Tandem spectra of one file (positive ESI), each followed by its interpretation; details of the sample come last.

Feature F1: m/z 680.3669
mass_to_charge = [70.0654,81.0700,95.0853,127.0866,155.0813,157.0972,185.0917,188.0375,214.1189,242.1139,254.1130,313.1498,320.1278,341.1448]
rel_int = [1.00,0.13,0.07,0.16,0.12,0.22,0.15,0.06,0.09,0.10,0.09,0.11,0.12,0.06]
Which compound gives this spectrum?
Ion C33H54N5O8S+, likely [M+H]+ of C33H53N5O8S; structure open. Another ion of the same compound would help confirm this. Confidence 0.71. Eluted at 301 s.
Assigned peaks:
- 254.1130: C11H16N3O4+
- 242.1139: C10H16N3O4+
- 214.1189: C9H16N3O3+
- 188.0375: C7H10NO3S+
- 185.0917: C8H13N2O3+
- 157.0972: C7H13N2O2+
- 155.0813: C7H11N2O2+
- 127.0866: C6H11N2O+
- 95.0853: C7H11+
- 81.0700: C6H9+
- 70.0654: C4H8N+

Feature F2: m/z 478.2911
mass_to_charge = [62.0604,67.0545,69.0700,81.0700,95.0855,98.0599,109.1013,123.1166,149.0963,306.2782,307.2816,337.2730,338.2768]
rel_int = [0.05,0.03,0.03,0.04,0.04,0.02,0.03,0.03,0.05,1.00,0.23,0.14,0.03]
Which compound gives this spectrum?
[M+H]+ of C23H44NO7P; a weak lead is GP-NAE 18:2, CCCCCC=CCC=CCCCCCCCC(=O)NCCOP(=O)(O)OCC(O)CO or something close to it. Class: Glycerophospholipids. Confidence 0.57. Eluted at 302 s.
Possible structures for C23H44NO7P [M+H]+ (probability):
- GP-NAE 18:2, CCCCCC=CCC=CCCCCCCCC(=O)NCCOP(=O)(O)OCC(O)CO: 57%
- other: 43%
Assigned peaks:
- 337.2730: C21H37O3+ (loss of C2H8NO4P)
- 306.2782: C20H36NO+ (loss of C3H9O6P)
- 149.0963: C10H13O+
- 95.0855: C7H11+
- 81.0700: C6H9+
- 62.0604: C2H8NO+

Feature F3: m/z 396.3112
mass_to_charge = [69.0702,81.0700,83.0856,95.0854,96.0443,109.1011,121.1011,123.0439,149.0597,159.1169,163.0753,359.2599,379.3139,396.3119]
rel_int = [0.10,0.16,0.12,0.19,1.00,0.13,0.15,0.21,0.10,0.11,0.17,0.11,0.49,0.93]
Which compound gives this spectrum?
Ion formula probably C23H42NO4+. Confidence 0.54. Eluted at 302 s.
Assigned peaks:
- 396.3119: C23H42NO4+ (precursor)
- 163.0753: C10H11O2+
- 159.1169: C12H15+
- 149.0597: C9H9O2+
- 123.0439: C7H7O2+
- 121.1011: C9H13+
- 109.1011: C8H13+
- 96.0443: C5H6NO+
- 95.0854: C7H11+
- 83.0856: C6H11+
- 81.0700: C6H9+
- 69.0702: C5H9+

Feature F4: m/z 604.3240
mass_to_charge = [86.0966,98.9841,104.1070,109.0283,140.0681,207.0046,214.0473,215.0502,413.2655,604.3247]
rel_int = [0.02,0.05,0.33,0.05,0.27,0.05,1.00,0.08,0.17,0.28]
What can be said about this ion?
Ion C34H47NNaO7+, likely [M+Na]+ of C34H47NO7; structure open. This scan alone may not settle the call. Confidence 0.77. Eluted at 302 s.
Possible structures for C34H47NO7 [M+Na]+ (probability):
- CC(CCC(=O)O)C1CCC2C3C(O)CC4CC(OC(=O)CC5C(=O)Nc6ccccc65)CCC4(C)C3CC(O)C12C (in silico): 12%
- other: 88%
Assigned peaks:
- 604.3247: C34H47NNaO7+ (precursor)
- 413.2655: C24H38NaO4+ (loss of C10H9NO3)
- 214.0473: C10H9NNaO3+
- 140.0681: C5H11NNaO2+
- 109.0283: C6H5O2+
- 104.1070: C5H14NO+

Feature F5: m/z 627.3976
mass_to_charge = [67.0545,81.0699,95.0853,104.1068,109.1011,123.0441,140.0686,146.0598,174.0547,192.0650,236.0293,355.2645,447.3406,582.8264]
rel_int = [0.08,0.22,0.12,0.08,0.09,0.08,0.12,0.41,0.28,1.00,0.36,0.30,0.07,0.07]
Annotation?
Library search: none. Ranked ion formulas (unconfirmed): C29H60N2O10P+, score 0.11. Small ions: 109.1011 C8H13+, 104.1068 C5H14NO+, 95.0853 C7H11+, 81.0699 C6H9+, 67.0545 C5H7+. Eluted at 302 s.

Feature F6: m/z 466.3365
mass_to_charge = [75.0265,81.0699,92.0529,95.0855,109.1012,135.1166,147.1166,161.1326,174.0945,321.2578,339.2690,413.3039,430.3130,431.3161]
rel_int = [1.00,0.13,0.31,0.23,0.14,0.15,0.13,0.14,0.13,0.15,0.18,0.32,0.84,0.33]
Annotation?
[M+H]+ of C27H47NO3S; a weak lead is CSCCNC(=O)CCC(C)C1CCC2C3CCC4CC(O)CCC4(C)C3CC(O)C12C or something close to it. Class: Steroids and steroid derivatives. This scan alone may not settle the call. Confidence 0.51. Eluted at 303 s.
Possible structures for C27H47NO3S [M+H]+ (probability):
- CSCCNC(=O)CCC(C)C1CCC2C3CCC4CC(O)CCC4(C)C3CC(O)C12C: 35%
- CSCCNC(=O)CCC(C)C1CCC2C3C(O)CC4CC(O)CCC4(C)C3CCC12C: 15%
- other: 50%
Assigned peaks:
- 430.3130: C27H44NOS+ (loss of 2 H2O)
- 339.2690: C24H35O+ (loss of C3H13NO2S)
- 321.2578: C24H33+ (loss of C3H15NO3S)
- 174.0945: C8H16NOS+
- 161.1326: C12H17+
- 147.1166: C11H15+
- 135.1166: C10H15+
- 109.1012: C8H13+
- 95.0855: C7H11+
- 92.0529: C3H10NS+
- 81.0699: C6H9+
- 75.0265: C3H7S+

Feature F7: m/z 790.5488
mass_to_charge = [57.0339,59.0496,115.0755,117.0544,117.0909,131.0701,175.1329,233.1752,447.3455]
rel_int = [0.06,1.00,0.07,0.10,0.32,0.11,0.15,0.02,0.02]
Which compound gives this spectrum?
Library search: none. Formula: undetermined. Small ions: 117.0544 C5H9O3+, 115.0755 C6H11O2+, 59.0496 C3H7O+, 57.0339 C3H5O+. Eluted at 303 s.

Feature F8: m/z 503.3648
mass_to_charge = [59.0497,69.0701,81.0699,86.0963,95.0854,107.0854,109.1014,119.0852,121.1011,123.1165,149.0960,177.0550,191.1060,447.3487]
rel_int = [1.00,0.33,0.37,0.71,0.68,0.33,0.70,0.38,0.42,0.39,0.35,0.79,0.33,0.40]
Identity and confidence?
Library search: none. Formula: undetermined. Small ions: 123.1165 C9H15+, 121.1011 C9H13+, 119.0852 C9H11+, 109.1014 C8H13+, 107.0854 C8H11+, 95.0854 C7H11+, 86.0963 C5H12N+, 81.0699 C6H9+, 69.0701 C5H9+, 59.0497 C3H7O+. Eluted at 303 s.

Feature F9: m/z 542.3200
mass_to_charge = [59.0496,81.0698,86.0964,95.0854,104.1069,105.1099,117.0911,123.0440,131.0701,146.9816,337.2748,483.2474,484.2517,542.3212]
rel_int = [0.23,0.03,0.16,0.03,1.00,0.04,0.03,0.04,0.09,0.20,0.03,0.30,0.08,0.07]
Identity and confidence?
Ion C26H50NNaO7P+, likely [M+Na]+ of C26H50NO7P; structure open. Class: Glycerophospholipids. Confidence 0.96. Eluted at 303 s.
Assigned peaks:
- 542.3212: C26H50NNaO7P+ (precursor)
- 483.2474: C23H41NaO7P+ (loss of C3H9N)
- 146.9816: C2H5NaO4P+
- 131.0701: C6H11O3+
- 123.0440: C7H7O2+
- 104.1069: C5H14NO+
- 86.0964: C5H12N+
- 59.0496: C3H7O+

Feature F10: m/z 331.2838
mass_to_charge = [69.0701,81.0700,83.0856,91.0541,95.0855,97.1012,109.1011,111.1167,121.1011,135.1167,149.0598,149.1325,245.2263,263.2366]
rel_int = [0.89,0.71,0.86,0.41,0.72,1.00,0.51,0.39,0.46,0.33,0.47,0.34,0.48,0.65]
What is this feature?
[M+H]+ of C19H38O4; a weak lead is methyl 10,18-dihydroxyoctadecanoate, COC(=O)CCCCCCCCC(O)CCCCCCCCO or something close to it. Confidence 0.51. Eluted at 304 s.
Possible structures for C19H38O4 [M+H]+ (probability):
- methyl 9,18-dihydroxyoctadecanoate, COC(=O)CCCCCCCC(O)CCCCCCCCCO: 18%
- methyl 10,18-dihydroxyoctadecanoate, COC(=O)CCCCCCCCC(O)CCCCCCCCO: 16%
- methyl 9,10-dihydroxyoctadecanoate, CCCCCCCCC(O)C(O)CCCCCCCC(=O)OC: 4%
- other: 62%
Assigned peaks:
- 263.2366: C18H31O+ (loss of CH8O3)
- 245.2263: C18H29+ (loss of CH10O4)
- 149.1325: C11H17+ (loss of C8H22O4)
- 135.1167: C10H15+ (loss of C9H24O4)
- 121.1011: C9H13+
- 111.1167: C8H15+
- 109.1011: C8H13+
- 97.1012: C7H13+
- 95.0855: C7H11+
- 91.0541: C7H7+
- 83.0856: C6H11+
- 81.0700: C6H9+
- 69.0701: C5H9+

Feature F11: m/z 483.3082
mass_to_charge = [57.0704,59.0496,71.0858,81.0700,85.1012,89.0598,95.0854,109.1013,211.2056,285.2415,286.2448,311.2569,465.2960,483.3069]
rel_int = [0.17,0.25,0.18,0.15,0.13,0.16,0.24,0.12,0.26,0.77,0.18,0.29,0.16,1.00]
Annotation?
Ion formula probably C28H44NaO5+. This scan alone may not settle the call. Confidence 0.72. Eluted at 305 s.
Assigned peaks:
- 483.3069: C28H44NaO5+ (precursor)
- 465.2960: C28H42NaO4+ (loss of H2O)
- 285.2415: C17H33O3+ (loss of C11H11NaO2)
- 211.2056: C14H27O+
- 109.1013: C8H13+
- 95.0854: C7H11+
- 85.1012: C6H13+
- 81.0700: C6H9+
- 71.0858: C5H11+
- 59.0496: C3H7O+
- 57.0704: C4H9+

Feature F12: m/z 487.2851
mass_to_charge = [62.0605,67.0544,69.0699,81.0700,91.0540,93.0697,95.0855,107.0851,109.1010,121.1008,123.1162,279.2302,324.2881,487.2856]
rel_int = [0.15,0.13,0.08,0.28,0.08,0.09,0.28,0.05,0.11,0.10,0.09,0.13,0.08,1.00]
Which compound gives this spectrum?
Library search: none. Formula: undetermined. Small ions: 123.1162 C9H15+, 121.1008 C9H13+, 109.1010 C8H13+, 107.0851 C8H11+, 95.0855 C7H11+, 93.0697 C7H9+, 91.0540 C7H7+, 81.0700 C6H9+, 69.0699 C5H9+, 67.0544 C5H7+, 62.0605 C2H8NO+. Eluted at 305 s.

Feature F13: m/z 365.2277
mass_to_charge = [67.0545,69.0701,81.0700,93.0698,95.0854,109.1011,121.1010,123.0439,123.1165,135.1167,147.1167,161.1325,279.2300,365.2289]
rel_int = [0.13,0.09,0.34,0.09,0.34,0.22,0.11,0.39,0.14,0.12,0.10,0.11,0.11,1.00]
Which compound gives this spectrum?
Ion formula probably C19H34NaO5+. Another ion of the same compound would help confirm this. Confidence 0.82. Eluted at 305 s.
Assigned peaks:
- 365.2289: C19H34NaO5+ (precursor)
- 279.2300: C16H32NaO2+ (loss of C3H2O3)
- 161.1325: C12H17+
- 147.1167: C11H15+
- 135.1167: C10H15+
- 123.1165: C9H15+
- 123.0439: C7H7O2+
- 121.1010: C9H13+
- 109.1011: C8H13+
- 95.0854: C7H11+
- 93.0698: C7H9+
- 81.0700: C6H9+
- 69.0701: C5H9+
- 67.0545: C5H7+

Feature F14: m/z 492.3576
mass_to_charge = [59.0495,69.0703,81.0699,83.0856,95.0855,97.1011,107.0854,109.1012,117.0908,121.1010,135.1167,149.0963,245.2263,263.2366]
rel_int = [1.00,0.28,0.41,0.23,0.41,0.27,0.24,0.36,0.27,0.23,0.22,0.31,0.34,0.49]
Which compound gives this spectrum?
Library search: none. Ranked ion formulas (unconfirmed): C31H46N3O2+, score 0.16. Small ions: 149.0963 C10H13O+, 135.1167 C10H15+, 121.1010 C9H13+, 109.1012 C8H13+, 107.0854 C8H11+, 97.1011 C7H13+, 95.0855 C7H11+, 83.0856 C6H11+, 81.0699 C6H9+, 69.0703 C5H9+, 59.0495 C3H7O+. Eluted at 305 s.

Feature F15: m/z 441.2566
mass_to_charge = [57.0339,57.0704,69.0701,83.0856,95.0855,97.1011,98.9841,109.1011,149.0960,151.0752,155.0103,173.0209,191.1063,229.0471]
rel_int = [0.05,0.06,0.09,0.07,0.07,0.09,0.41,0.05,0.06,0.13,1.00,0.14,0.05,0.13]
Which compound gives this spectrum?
A weak lead: LPG O-14:1, C20H41O8P, [M+H]+. Confidence 0.62. Eluted at 306 s.
Assigned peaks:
- 229.0471: C6H14O7P+
- 191.1063: C12H15O2+
- 173.0209: C3H10O6P+
- 155.0103: C3H8O5P+
- 151.0752: C9H11O2+
- 149.0960: C10H13O+
- 109.1011: C8H13+
- 98.9841: H4O4P+
- 97.1011: C7H13+
- 95.0855: C7H11+
- 83.0856: C6H11+
- 69.0701: C5H9+
- 57.0704: C4H9+
- 57.0339: C3H5O+

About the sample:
Species: Mus musculus
Instrument: Q Exactive
Study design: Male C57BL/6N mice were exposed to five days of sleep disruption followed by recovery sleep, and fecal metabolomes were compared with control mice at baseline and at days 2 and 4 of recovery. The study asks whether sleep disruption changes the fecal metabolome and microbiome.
Method: C18 UHPLC, Q Exactive, positive mode
Material: feces
Strain: C57BL/6N
Dataset: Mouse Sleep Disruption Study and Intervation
Tags: Sleep Disruption
Repository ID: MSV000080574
